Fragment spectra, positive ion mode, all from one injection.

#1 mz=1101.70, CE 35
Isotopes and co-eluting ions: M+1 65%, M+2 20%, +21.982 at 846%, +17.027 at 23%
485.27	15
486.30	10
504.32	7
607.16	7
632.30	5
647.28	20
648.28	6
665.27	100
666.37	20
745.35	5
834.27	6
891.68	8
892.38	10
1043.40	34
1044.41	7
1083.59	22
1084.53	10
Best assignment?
[M+H]+ of C60H92N8O11; a weak lead is Aureobasidin A, CCC(C)C1NC(=O)C2CCCN2C(=O)C(Cc2ccccc2)N(C)C(=O)C(Cc2ccccc2)NC(=O)C(C(C)C)N(C)C(=O)C(C(C)CC)OC(=O)C(C(C)(C)O)N(C)C(=O)C(CC(C)C)NC(=O)C(C(C)C)N(C)C1=O or something close to it. This scan alone may not settle the call. Estimated probability 0.52. Elutes at 50.9 min.
Ranked candidates for C60H92N8O11 [M+H]+: Aureobasidin A, CCC(C)C1NC(=O)C2CCCN2C(=O)C(Cc2ccccc2)N(C)C(=O)C(Cc2ccccc2)NC(=O)C(C(C)C)N(C)C(=O)C(C(C)CC)OC(=O)C(C(C)(C)O)N(C)C(=O)C(CC(C)C)NC(=O)C(C(C)C)N(C)C1=O: 52%; CCC(C)C1OC(=O)C(C(C)(C)O)N(C)C(=O)C(CC(C)C)NC(=O)C(C(C)C)N(C)C(=O)C(CC(C)C)NC(=O)C2CCCN2C(=O)C(Cc2ccccc2)N(C)C(=O)C(Cc2ccccc2)NC(=O)C(C(C)C)N(C)C1=O: 4%; other: 44%

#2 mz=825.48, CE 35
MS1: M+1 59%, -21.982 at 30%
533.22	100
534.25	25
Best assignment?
Tentative composition C45H70NaO12+. This scan alone may not settle the call. Elutes at 51.0 min.

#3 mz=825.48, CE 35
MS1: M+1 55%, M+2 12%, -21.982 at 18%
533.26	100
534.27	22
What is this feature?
Tentative composition C45H70NaO12+. This scan alone may not settle the call. Estimated probability 0.70. Elutes at 51.0 min.
Ranked candidates for C45H70O12 [M+Na]+: arabidopside B, CCC=CCC1C(=O)C=CC1CCCCCCCC(=O)OCC(COC1OC(CO)C(O)C(O)C1O)OC(=O)CCCCCCCC1C=CC(=O)C1CC=CCC: 30%; other: 70%

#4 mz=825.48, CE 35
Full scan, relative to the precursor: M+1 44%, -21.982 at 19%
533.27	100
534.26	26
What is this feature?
Tentative composition C45H70NaO12+. This scan alone may not settle the call. Estimated probability 0.70. Elutes at 51.0 min.
Ranked candidates for C45H70O12 [M+Na]+: arabidopside B, CCC=CCC1C(=O)C=CC1CCCCCCCC(=O)OCC(COC1OC(CO)C(O)C(O)C1O)OC(=O)CCCCCCCC1C=CC(=O)C1CC=CCC: 30%; other: 70%

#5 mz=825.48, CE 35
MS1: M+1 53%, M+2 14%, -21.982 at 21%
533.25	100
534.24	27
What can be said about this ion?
Tentative composition C45H70NaO12+. This scan alone may not settle the call. Estimated probability 0.70. Elutes at 51.0 min.
Ranked candidates for C45H70O12 [M+Na]+: arabidopside B, CCC=CCC1C(=O)C=CC1CCCCCCCC(=O)OCC(COC1OC(CO)C(O)C(O)C1O)OC(=O)CCCCCCCC1C=CC(=O)C1CC=CCC: 30%; other: 70%

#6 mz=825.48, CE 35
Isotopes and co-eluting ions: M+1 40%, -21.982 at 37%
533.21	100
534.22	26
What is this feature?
Tentative composition C45H70NaO12+. This scan alone may not settle the call. Estimated probability 0.70. Elutes at 51.1 min.
Ranked candidates for C45H70O12 [M+Na]+: arabidopside B, CCC=CCC1C(=O)C=CC1CCCCCCCC(=O)OCC(COC1OC(CO)C(O)C(O)C1O)OC(=O)CCCCCCCC1C=CC(=O)C1CC=CCC: 30%; other: 70%

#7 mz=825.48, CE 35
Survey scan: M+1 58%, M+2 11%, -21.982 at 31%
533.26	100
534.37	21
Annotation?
Tentative composition C45H70NaO12+. This scan alone may not settle the call. Estimated probability 0.70. Elutes at 51.1 min.
Ranked candidates for C45H70O12 [M+Na]+: arabidopside B, CCC=CCC1C(=O)C=CC1CCCCCCCC(=O)OCC(COC1OC(CO)C(O)C(O)C1O)OC(=O)CCCCCCCC1C=CC(=O)C1CC=CCC: 30%; other: 70%

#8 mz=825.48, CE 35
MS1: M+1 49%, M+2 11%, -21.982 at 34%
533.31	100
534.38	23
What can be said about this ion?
Tentative composition C45H70NaO12+. This scan alone may not settle the call. Estimated probability 0.70. Elutes at 51.1 min.
Ranked candidates for C45H70O12 [M+Na]+: arabidopside B, CCC=CCC1C(=O)C=CC1CCCCCCCC(=O)OCC(COC1OC(CO)C(O)C(O)C1O)OC(=O)CCCCCCCC1C=CC(=O)C1CC=CCC: 30%; other: 70%

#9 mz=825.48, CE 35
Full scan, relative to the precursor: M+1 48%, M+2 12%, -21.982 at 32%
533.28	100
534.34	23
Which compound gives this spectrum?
Tentative composition C45H70NaO12+. This scan alone may not settle the call. Elutes at 51.1 min.

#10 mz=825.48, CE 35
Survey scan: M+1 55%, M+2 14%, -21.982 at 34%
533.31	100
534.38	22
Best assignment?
Tentative composition C45H70NaO12+. This scan alone may not settle the call. Estimated probability 0.70. Elutes at 51.1 min.
Ranked candidates for C45H70O12 [M+Na]+: arabidopside B, CCC=CCC1C(=O)C=CC1CCCCCCCC(=O)OCC(COC1OC(CO)C(O)C(O)C1O)OC(=O)CCCCCCCC1C=CC(=O)C1CC=CCC: 30%; other: 70%

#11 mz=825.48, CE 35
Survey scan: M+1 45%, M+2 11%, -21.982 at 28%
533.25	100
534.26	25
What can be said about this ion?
Tentative composition C45H70NaO12+. This scan alone may not settle the call. Estimated probability 0.70. Elutes at 51.1 min.
Ranked candidates for C45H70O12 [M+Na]+: arabidopside B, CCC=CCC1C(=O)C=CC1CCCCCCCC(=O)OCC(COC1OC(CO)C(O)C(O)C1O)OC(=O)CCCCCCCC1C=CC(=O)C1CC=CCC: 30%; other: 70%

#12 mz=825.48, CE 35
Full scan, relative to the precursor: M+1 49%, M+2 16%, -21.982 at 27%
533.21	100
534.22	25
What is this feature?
Tentative composition C45H70NaO12+. This scan alone may not settle the call. Elutes at 51.2 min.

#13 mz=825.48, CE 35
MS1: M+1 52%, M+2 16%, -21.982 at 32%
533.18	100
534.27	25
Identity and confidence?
Tentative composition C45H70NaO12+. This scan alone may not settle the call. Elutes at 51.2 min.

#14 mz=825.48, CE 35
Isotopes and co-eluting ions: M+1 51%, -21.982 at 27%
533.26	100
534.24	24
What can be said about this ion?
Tentative composition C45H70NaO12+. This scan alone may not settle the call. Estimated probability 0.70. Elutes at 51.2 min.
Ranked candidates for C45H70O12 [M+Na]+: arabidopside B, CCC=CCC1C(=O)C=CC1CCCCCCCC(=O)OCC(COC1OC(CO)C(O)C(O)C1O)OC(=O)CCCCCCCC1C=CC(=O)C1CC=CCC: 30%; other: 70%

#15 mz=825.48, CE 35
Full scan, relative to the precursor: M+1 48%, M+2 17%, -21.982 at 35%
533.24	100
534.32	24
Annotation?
Tentative composition C45H70NaO12+. This scan alone may not settle the call. Estimated probability 0.70. Elutes at 51.2 min.
Ranked candidates for C45H70O12 [M+Na]+: arabidopside B, CCC=CCC1C(=O)C=CC1CCCCCCCC(=O)OCC(COC1OC(CO)C(O)C(O)C1O)OC(=O)CCCCCCCC1C=CC(=O)C1CC=CCC: 30%; other: 70%

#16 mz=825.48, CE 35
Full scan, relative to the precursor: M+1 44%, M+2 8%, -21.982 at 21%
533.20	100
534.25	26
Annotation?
Tentative composition C45H70NaO12+. This scan alone may not settle the call. Estimated probability 0.70. Elutes at 51.2 min.
Ranked candidates for C45H70O12 [M+Na]+: arabidopside B, CCC=CCC1C(=O)C=CC1CCCCCCCC(=O)OCC(COC1OC(CO)C(O)C(O)C1O)OC(=O)CCCCCCCC1C=CC(=O)C1CC=CCC: 30%; other: 70%

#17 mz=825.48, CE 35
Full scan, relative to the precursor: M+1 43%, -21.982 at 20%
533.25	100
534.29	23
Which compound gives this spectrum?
Tentative composition C45H70NaO12+. This scan alone may not settle the call. Estimated probability 0.70. Elutes at 51.2 min.
Ranked candidates for C45H70O12 [M+Na]+: arabidopside B, CCC=CCC1C(=O)C=CC1CCCCCCCC(=O)OCC(COC1OC(CO)C(O)C(O)C1O)OC(=O)CCCCCCCC1C=CC(=O)C1CC=CCC: 30%; other: 70%

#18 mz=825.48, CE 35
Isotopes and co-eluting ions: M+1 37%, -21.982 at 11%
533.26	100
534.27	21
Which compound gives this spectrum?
Tentative composition C45H70NaO12+. This scan alone may not settle the call. Estimated probability 0.70. Elutes at 51.3 min.
Ranked candidates for C45H70O12 [M+Na]+: arabidopside B, CCC=CCC1C(=O)C=CC1CCCCCCCC(=O)OCC(COC1OC(CO)C(O)C(O)C1O)OC(=O)CCCCCCCC1C=CC(=O)C1CC=CCC: 30%; other: 70%

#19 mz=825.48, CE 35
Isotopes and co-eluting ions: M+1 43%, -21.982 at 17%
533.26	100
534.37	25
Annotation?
Tentative composition C45H70NaO12+. This scan alone may not settle the call. Estimated probability 0.70. Elutes at 51.3 min.
Ranked candidates for C45H70O12 [M+Na]+: arabidopside B, CCC=CCC1C(=O)C=CC1CCCCCCCC(=O)OCC(COC1OC(CO)C(O)C(O)C1O)OC(=O)CCCCCCCC1C=CC(=O)C1CC=CCC: 30%; other: 70%

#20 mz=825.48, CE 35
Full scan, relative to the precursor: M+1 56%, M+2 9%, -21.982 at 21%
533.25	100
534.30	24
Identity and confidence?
Tentative composition C45H70NaO12+. This scan alone may not settle the call. Estimated probability 0.70. Elutes at 51.3 min.
Ranked candidates for C45H70O12 [M+Na]+: arabidopside B, CCC=CCC1C(=O)C=CC1CCCCCCCC(=O)OCC(COC1OC(CO)C(O)C(O)C1O)OC(=O)CCCCCCCC1C=CC(=O)C1CC=CCC: 30%; other: 70%

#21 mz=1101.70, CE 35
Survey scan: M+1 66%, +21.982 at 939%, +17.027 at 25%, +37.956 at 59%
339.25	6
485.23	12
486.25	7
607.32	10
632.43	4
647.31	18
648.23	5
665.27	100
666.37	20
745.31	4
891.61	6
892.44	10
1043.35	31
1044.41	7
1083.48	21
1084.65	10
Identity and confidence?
[M+H]+ of C60H92N8O11; a weak lead is Aureobasidin A, CCC(C)C1NC(=O)C2CCCN2C(=O)C(Cc2ccccc2)N(C)C(=O)C(Cc2ccccc2)NC(=O)C(C(C)C)N(C)C(=O)C(C(C)CC)OC(=O)C(C(C)(C)O)N(C)C(=O)C(CC(C)C)NC(=O)C(C(C)C)N(C)C1=O or something close to it. Estimated probability 0.56. Elutes at 51.3 min.
Ranked candidates for C60H92N8O11 [M+H]+: Aureobasidin A, CCC(C)C1NC(=O)C2CCCN2C(=O)C(Cc2ccccc2)N(C)C(=O)C(Cc2ccccc2)NC(=O)C(C(C)C)N(C)C(=O)C(C(C)CC)OC(=O)C(C(C)(C)O)N(C)C(=O)C(CC(C)C)NC(=O)C(C(C)C)N(C)C1=O: 56%; other: 44%

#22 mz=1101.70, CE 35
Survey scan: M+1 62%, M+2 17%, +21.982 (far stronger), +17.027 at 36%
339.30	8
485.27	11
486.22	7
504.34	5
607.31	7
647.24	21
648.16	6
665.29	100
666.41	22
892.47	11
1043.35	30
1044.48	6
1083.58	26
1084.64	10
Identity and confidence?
[M+H]+ of C60H92N8O11; a weak lead is Aureobasidin A, CCC(C)C1NC(=O)C2CCCN2C(=O)C(Cc2ccccc2)N(C)C(=O)C(Cc2ccccc2)NC(=O)C(C(C)C)N(C)C(=O)C(C(C)CC)OC(=O)C(C(C)(C)O)N(C)C(=O)C(CC(C)C)NC(=O)C(C(C)C)N(C)C1=O or something close to it. Estimated probability 0.56. Elutes at 51.3 min.
Ranked candidates for C60H92N8O11 [M+H]+: Aureobasidin A, CCC(C)C1NC(=O)C2CCCN2C(=O)C(Cc2ccccc2)N(C)C(=O)C(Cc2ccccc2)NC(=O)C(C(C)C)N(C)C(=O)C(C(C)CC)OC(=O)C(C(C)(C)O)N(C)C(=O)C(CC(C)C)NC(=O)C(C(C)C)N(C)C1=O: 56%; other: 44%

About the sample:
Listed for the study as a whole: Arabidopsis thaliana, blank sample
Mass spectrometer: LTQ-FT (Thermo Fisher Scientific)
Sample: genotype: wild-type; ecotype: Col-0; tissue: leaf; organism: Arabidopsis thaliana
Title: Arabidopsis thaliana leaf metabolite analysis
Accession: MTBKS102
